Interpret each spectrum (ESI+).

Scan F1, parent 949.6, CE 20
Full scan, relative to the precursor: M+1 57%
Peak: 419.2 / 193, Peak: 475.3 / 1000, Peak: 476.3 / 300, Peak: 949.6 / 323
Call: Tentative composition C56H87O8P2+. This ion alone may not settle the call. RT = 74 s

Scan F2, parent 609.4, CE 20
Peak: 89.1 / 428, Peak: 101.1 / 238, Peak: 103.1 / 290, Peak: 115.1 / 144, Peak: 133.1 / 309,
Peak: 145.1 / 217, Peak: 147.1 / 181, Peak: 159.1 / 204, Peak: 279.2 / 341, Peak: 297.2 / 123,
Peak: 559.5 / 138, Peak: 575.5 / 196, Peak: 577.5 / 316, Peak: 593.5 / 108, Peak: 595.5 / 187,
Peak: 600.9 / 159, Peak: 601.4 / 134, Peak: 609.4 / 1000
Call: Likely multiply charged ion. This ion alone may not settle the call. RT = 113 s

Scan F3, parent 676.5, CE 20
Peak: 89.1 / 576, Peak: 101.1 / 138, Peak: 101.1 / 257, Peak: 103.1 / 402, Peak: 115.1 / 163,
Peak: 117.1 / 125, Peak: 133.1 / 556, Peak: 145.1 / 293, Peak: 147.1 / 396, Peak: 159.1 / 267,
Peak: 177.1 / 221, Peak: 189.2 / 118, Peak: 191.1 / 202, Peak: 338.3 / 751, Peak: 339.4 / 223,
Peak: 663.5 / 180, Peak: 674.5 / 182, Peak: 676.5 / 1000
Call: Composition C32H70NO13+; not identified further. This scan alone may not settle the call. The spectrum may be mixed. RT = 120 s

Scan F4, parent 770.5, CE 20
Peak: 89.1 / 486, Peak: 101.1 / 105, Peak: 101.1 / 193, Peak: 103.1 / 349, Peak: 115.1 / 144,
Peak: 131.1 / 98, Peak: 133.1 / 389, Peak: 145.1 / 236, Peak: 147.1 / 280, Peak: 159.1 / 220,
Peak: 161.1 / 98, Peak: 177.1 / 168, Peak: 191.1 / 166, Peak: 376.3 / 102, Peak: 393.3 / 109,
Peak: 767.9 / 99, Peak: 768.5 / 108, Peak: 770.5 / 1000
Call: Likely multiply charged ion. This ion alone may not settle the call. The spectrum may be mixed. RT = 121 s

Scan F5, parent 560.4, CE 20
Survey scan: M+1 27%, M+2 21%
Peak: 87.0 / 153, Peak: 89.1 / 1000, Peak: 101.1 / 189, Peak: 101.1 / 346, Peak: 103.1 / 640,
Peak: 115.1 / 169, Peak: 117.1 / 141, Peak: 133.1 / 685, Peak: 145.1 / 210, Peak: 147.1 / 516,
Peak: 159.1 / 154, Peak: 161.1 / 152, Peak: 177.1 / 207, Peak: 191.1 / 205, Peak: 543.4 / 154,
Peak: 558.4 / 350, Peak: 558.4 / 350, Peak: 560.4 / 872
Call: Composition C26H58NO11+; not identified further. This scan alone may not settle the call. RT = 123 s

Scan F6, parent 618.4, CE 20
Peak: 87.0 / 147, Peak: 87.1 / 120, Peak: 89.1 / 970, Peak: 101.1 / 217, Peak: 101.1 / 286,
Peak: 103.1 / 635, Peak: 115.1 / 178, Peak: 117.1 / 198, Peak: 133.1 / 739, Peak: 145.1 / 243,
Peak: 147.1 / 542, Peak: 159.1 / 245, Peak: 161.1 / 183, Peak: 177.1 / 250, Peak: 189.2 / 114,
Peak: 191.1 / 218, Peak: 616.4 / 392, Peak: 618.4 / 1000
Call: Composition C29H64NO12+; not identified further. This scan alone may not settle the call. The spectrum may be mixed. RT = 123 s

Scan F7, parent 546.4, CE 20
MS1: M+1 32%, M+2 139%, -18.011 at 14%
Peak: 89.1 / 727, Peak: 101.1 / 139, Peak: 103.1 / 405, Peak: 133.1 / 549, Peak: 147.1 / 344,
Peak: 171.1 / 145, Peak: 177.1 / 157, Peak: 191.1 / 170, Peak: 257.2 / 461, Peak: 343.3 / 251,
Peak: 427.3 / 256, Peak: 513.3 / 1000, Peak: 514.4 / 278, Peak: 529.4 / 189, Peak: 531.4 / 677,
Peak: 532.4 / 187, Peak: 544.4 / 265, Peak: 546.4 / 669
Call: Composition C25H56NO11+; not identified further. This scan alone may not settle the call. RT = 124 s

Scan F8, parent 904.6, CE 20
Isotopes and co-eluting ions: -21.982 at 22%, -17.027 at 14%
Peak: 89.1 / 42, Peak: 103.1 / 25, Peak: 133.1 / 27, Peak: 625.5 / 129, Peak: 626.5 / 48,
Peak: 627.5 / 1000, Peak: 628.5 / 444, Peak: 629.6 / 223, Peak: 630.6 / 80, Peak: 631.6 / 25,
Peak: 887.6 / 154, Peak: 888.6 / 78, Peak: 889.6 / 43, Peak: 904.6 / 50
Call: Composition C47H87NO13P+; not identified further. Likely class: Glycerophospholipids. This scan alone may not settle the call. RT = 150 s

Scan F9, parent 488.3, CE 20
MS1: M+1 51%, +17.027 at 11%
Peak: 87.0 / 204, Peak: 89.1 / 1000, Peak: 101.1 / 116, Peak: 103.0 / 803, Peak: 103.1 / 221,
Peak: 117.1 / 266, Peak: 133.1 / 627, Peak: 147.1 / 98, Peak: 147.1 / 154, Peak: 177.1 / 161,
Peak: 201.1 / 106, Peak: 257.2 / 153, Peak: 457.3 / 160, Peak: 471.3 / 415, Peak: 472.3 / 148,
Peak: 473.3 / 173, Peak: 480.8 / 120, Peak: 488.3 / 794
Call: Tentative composition C27H42N3O5+. This spectrum alone may not be enough to confirm it. RT = 157 s

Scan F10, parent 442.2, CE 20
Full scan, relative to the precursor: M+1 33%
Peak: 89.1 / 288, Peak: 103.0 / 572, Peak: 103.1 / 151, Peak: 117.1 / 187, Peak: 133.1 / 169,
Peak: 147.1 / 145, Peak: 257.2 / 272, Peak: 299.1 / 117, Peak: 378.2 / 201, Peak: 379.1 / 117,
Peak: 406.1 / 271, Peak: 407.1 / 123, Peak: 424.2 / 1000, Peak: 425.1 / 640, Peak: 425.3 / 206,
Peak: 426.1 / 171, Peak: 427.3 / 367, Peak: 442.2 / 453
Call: Tentative composition C20H28NO10+. This spectrum alone may not be enough to confirm it. RT = 162 s

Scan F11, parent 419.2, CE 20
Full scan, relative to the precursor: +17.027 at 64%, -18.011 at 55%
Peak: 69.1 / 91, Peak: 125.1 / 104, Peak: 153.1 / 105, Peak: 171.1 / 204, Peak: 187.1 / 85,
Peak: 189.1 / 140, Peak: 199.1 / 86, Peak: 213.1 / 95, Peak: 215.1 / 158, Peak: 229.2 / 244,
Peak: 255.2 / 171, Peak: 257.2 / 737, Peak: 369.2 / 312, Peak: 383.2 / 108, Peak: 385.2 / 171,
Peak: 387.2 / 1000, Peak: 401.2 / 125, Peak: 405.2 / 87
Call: Tentative composition C26H31N2O3+. This spectrum alone may not be enough to confirm it. RT = 165 s

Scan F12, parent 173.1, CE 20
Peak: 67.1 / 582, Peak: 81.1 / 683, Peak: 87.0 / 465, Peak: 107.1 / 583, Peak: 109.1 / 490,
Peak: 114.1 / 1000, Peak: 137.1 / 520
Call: Tentative composition C7H13N2O3+. This ion alone may not settle the call. RT = 188 s

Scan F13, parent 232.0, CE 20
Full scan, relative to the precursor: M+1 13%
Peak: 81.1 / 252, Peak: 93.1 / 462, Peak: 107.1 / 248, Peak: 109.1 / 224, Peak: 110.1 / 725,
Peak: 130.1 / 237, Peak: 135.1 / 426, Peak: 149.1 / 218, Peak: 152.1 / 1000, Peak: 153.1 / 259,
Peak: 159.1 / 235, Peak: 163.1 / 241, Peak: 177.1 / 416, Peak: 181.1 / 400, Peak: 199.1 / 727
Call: Tentative composition C8H10NO5S+. This scan alone may not settle the call. RT = 206 s

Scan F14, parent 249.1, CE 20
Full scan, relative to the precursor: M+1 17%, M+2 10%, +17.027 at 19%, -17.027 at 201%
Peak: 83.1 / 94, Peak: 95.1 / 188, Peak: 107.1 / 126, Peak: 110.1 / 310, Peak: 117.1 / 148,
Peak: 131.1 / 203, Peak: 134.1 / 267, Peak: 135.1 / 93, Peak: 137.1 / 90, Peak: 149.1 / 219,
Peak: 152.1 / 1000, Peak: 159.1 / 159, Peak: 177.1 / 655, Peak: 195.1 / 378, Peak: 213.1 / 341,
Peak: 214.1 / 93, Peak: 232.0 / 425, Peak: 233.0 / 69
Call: Tentative composition C8H10N4NaO4+. This ion alone may not settle the call. RT = 226 s

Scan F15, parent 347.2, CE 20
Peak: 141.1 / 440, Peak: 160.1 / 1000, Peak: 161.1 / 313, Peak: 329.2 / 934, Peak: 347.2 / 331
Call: Tentative composition C13H27N6O5+. This spectrum alone may not be enough to confirm it. RT = 230 s.
Ranked candidates for C13H26N6O5 [M+H]+: 0.42 COCNc1nc(N(COC)COC)nc(N(COC)COC)n1; 0.58 none of these

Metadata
Sample origin: Homo sapiens
Instrument: Bruker Impact II QqTOF
Preparation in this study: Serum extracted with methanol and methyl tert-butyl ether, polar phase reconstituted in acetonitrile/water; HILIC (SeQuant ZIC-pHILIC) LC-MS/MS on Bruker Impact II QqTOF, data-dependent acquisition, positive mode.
Method: HILIC; SeQuant ZIC-pHILIC Column; Bruker Impact II QqTOF
Material: serum
Clinical group: decompensated NAFLD-related cirrhosis
Sample: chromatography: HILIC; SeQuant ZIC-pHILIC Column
Project: Cirrhosis-related metabolomics study
Accession: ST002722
